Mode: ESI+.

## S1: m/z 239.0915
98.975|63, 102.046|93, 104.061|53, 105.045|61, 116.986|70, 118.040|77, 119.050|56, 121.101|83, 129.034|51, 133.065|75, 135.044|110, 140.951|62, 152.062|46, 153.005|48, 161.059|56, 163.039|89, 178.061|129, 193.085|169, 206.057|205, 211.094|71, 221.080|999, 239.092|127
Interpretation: The ion is C12H15O5+. This scan alone may not settle the call. (p = 0.98). RT = 17.1 min.
Peaks: m/z 239.092 precursor; m/z 221.080 C12H13O4+ (H2O lost); m/z 206.057 C11H10O4+•; m/z 193.085 C11H13O3+ (CH2O2 lost); m/z 163.039 C9H7O3+ (C3H8O2 lost); m/z 135.044 C8H7O2+; m/z 133.065 C9H9O+; m/z 129.034 C9H5O+; m/z 121.101 C9H13+; m/z 119.050 C8H7O+

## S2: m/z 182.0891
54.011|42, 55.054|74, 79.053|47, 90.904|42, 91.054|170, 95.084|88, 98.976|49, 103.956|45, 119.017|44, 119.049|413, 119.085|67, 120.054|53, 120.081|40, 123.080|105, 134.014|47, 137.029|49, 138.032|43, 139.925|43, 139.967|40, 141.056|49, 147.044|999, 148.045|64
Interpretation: Small ions: 119.085 C9H11+, 55.054 C4H7+. RT = 17.1 min

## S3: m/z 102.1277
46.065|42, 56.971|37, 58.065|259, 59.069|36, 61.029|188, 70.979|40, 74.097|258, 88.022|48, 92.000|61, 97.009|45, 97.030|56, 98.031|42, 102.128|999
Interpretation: [M+H]+ of C6H15N; best candidate, uncertain: Triethylamine, CCN(CC)CC. Likely class: Organonitrogen compounds. (p = 0.69). RT = 17.2 min.
Possible structures for C6H15N [M+H]+ (probability): 0.69 Triethylamine, CCN(CC)CC; 0.31 other
Peaks: m/z 102.128 precursor; m/z 74.097 C4H12N+ (C2H4 lost); m/z 58.065 C3H8N+ (C3H8 lost); m/z 46.065 C2H8N+ (C4H8 lost)

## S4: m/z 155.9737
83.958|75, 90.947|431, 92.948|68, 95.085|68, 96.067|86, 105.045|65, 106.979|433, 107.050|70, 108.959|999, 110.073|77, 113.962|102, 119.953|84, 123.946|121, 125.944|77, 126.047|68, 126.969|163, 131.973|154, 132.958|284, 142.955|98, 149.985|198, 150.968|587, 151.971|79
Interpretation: Reads as inorganic or metal-containing ion. (p = 0.80). RT = 17.2 min

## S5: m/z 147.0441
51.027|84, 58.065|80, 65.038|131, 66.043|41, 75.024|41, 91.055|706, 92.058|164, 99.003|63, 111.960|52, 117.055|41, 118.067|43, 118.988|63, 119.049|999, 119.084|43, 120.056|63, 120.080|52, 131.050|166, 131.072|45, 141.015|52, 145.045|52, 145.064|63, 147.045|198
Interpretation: The ion is C9H7O2+. This scan alone may not settle the call. (p = 0.95). RT = 17.2 min.
Peaks: m/z 147.045 precursor; m/z 119.049 C8H7O+ (CO lost); m/z 91.055 C7H7+ (C2O2 lost); m/z 65.038 C5H5+ (C4H2O2 lost)

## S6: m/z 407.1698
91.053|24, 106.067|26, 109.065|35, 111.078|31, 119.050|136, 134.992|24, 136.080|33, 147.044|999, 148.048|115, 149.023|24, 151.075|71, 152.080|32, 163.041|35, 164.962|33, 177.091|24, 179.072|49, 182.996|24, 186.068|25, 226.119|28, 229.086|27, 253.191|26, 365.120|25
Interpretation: Best ion formula, uncertain: C22H23N4O4+. (p = 0.54). RT = 17.2 min.
Peaks: m/z 151.075 C9H11O2+; m/z 147.044 C9H7O2+; m/z 119.050 C8H7O+

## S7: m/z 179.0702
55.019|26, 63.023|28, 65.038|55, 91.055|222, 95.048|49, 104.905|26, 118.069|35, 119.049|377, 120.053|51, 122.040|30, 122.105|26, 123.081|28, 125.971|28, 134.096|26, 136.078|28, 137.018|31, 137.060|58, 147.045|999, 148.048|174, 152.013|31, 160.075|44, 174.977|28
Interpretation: [M+H]+ of C10H10O3; best candidate, uncertain: Methyl 4-hydroxycinnamate, COC(=O)C=Cc1ccc(O)cc1. This scan alone may not settle the call. (p = 0.64). RT = 17.2 min.
Possible structures for C10H10O3 [M+H]+ (probability): 0.64 Methyl 4-hydroxycinnamate, COC(=O)C=Cc1ccc(O)cc1; 0.36 other
Peaks: m/z 147.045 C9H7O2+ (CH4O lost); m/z 137.060 C8H9O2+ (C2H2O lost); m/z 119.049 C8H7O+ (C2H4O2 lost); m/z 95.048 C6H7O+ (C4H4O2 lost); m/z 91.055 C7H7+ (C3H4O3 lost); m/z 65.038 C5H5+

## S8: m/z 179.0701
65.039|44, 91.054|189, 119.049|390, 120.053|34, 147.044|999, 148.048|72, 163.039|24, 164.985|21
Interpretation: [M+H]+ of C10H10O3; probably Methyl 4-hydroxycinnamate, COC(=O)C=Cc1ccc(O)cc1 or a near isomer. Likely class: Cinnamic acids and derivatives. (p = 0.73). RT = 17.2 min.
Possible structures for C10H10O3 [M+H]+ (probability): 0.32 Methyl 4-hydroxycinnamate, COC(=O)C=Cc1ccc(O)cc1; 0.04 methyl (2E)-3-(3-hydroxyphenyl)acrylate, COC(=O)C=Cc1cccc(O)c1; 0.64 other
Peaks: m/z 147.044 C9H7O2+ (CH4O lost); m/z 119.049 C8H7O+ (C2H4O2 lost); m/z 91.054 C7H7+ (C3H4O3 lost); m/z 65.039 C5H5+

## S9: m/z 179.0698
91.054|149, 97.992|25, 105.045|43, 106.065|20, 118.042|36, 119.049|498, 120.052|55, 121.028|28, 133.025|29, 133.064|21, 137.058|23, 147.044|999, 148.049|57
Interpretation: Tentatively Methyl 4-hydroxycinnamate, COC(=O)C=Cc1ccc(O)cc1 or a related isomer (C10H10O3, [M+H]+). (p = 0.63). RT = 17.3 min.
Possible structures for C10H10O3 [M+H]+ (probability): 0.33 Methyl 4-hydroxycinnamate, COC(=O)C=Cc1ccc(O)cc1; 0.67 other
Peaks: m/z 147.044 C9H7O2+ (CH4O lost); m/z 119.049 C8H7O+ (C2H4O2 lost); m/z 91.054 C7H7+ (C3H4O3 lost)

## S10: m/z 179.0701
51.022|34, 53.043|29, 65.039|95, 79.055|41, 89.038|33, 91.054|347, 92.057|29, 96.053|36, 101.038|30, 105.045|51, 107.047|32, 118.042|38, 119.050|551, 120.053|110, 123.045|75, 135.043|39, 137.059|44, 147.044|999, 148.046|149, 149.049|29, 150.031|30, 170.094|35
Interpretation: Tentatively Methyl 4-hydroxycinnamate, COC(=O)C=Cc1ccc(O)cc1 or a related isomer (C10H10O3, [M+H]+). (p = 0.62). RT = 17.3 min.
Possible structures for C10H10O3 [M+H]+ (probability): 0.32 Methyl 4-hydroxycinnamate, COC(=O)C=Cc1ccc(O)cc1; 0.68 other
Peaks: m/z 147.044 C9H7O2+ (CH4O lost); m/z 137.059 C8H9O2+ (C2H2O lost); m/z 123.045 C7H7O2+ (C3H4O lost); m/z 119.050 C8H7O+ (C2H4O2 lost); m/z 91.054 C7H7+ (C3H4O3 lost); m/z 79.055 C6H7+; m/z 65.039 C5H5+

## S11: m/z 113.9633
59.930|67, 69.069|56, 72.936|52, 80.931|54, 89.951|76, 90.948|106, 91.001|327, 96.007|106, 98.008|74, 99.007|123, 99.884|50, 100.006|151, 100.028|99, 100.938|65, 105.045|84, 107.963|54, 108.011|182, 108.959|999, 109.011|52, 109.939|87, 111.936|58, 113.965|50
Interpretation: Reads as inorganic or metal-containing ion. This scan alone may not settle the call. (p = 0.78). RT = 17.3 min

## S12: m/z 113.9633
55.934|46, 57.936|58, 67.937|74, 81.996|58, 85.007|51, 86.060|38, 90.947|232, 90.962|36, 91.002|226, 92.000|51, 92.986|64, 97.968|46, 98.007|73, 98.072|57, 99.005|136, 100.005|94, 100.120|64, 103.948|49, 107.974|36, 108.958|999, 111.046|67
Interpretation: Reads as inorganic or metal-containing ion. (p = 0.80). RT = 17.4 min

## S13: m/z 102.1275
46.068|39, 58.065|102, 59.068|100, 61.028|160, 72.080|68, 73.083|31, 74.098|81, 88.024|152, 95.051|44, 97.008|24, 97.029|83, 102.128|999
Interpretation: Best ion formula, uncertain: C6H16N+. This spectrum alone may not be enough to confirm it. RT = 17.4 min

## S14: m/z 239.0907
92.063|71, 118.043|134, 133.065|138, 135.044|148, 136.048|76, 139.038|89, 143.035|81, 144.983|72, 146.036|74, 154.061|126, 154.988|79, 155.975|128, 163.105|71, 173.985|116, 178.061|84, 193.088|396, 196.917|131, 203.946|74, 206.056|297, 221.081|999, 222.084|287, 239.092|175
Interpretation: The ion is C12H15O5+. RT = 17.4 min

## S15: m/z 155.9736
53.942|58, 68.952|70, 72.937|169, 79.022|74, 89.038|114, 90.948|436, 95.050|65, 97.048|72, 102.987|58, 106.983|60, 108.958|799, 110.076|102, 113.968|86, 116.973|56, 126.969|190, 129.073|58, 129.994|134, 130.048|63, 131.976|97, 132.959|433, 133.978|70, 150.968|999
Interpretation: Reads as inorganic or metal-containing ion. (p = 0.80). RT = 17.4 min

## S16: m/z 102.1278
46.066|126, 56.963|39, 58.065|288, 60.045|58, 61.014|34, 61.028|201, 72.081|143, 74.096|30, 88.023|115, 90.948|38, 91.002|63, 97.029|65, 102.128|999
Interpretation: Best ion formula, uncertain: C6H16N+. This spectrum alone may not be enough to confirm it. RT = 17.5 min

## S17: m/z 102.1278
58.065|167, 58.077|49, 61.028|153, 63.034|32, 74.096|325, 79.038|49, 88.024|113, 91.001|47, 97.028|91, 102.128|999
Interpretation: [M+H]+ of C6H15N; best candidate, uncertain: Triethylamine, CCN(CC)CC. Likely class: Organonitrogen compounds. This scan alone may not settle the call. (p = 0.66). RT = 17.5 min.
Possible structures for C6H15N [M+H]+ (probability): 0.66 Triethylamine, CCN(CC)CC; 0.34 other
Peaks: m/z 102.128 precursor; m/z 74.096 C4H12N+ (C2H4 lost); m/z 58.065 C3H8N+ (C3H8 lost)

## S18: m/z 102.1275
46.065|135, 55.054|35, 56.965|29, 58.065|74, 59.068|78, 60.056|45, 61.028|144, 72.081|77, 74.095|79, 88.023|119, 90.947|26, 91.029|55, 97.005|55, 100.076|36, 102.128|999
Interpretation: Best ion formula, uncertain: C6H16N+. RT = 17.6 min

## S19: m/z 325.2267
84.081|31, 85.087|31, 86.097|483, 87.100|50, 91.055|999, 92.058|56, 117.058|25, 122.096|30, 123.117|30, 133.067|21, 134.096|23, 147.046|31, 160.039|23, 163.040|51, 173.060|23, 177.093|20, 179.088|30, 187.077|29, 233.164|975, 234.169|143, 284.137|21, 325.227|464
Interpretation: [M]+ of C21H29N2O, probably Denatonium, CC[N+](CC)(CC(=O)Nc1c(C)cccc1C)Cc1ccccc1. Likely class: Carboxylic acids and derivatives. (p = 0.86). RT = 17.6 min.
Possible structures for C21H29N2O [M]+ (probability): 0.86 Denatonium, CC[N+](CC)(CC(=O)Nc1c(C)cccc1C)Cc1ccccc1; 0.14 other
Peaks: m/z 325.227 precursor; m/z 233.164 C14H21N2O+ (C7H8 lost); m/z 91.055 C7H7+ benzyl/tropylium; m/z 86.097 C5H12N+

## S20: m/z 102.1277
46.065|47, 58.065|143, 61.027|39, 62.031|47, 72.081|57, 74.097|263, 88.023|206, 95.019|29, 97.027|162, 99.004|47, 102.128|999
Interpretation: [M+H]+ of C6H15N; best candidate, uncertain: Triethylamine, CCN(CC)CC. RT = 17.6 min

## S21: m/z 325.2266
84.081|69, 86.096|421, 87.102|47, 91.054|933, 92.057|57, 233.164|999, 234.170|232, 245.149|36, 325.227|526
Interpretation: [M]+ of C21H29N2O, probably Denatonium, CC[N+](CC)(CC(=O)Nc1c(C)cccc1C)Cc1ccccc1. Likely class: Carboxylic acids and derivatives. (p = 0.86). RT = 17.7 min.
Possible structures for C21H29N2O [M]+ (probability): 0.86 Denatonium, CC[N+](CC)(CC(=O)Nc1c(C)cccc1C)Cc1ccccc1; 0.14 other
Peaks: m/z 325.227 precursor; m/z 233.164 C14H21N2O+ (C7H8 lost); m/z 91.054 C7H7+ benzyl/tropylium; m/z 86.096 C5H12N+; m/z 84.081 C5H10N+

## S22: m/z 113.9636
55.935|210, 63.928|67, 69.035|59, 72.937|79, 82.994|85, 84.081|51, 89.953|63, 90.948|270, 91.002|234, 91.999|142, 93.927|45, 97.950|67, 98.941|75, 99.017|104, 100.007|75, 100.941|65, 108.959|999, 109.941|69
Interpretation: Reads as inorganic or metal-containing ion. (p = 0.80). RT = 17.7 min

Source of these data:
Sample origin: Stereospermum acuminatissimum
Study design: Dereplication of iridoid-type compounds in an extract of Stereospermum acuminatissimum using GNPS molecular networking.
Dataset: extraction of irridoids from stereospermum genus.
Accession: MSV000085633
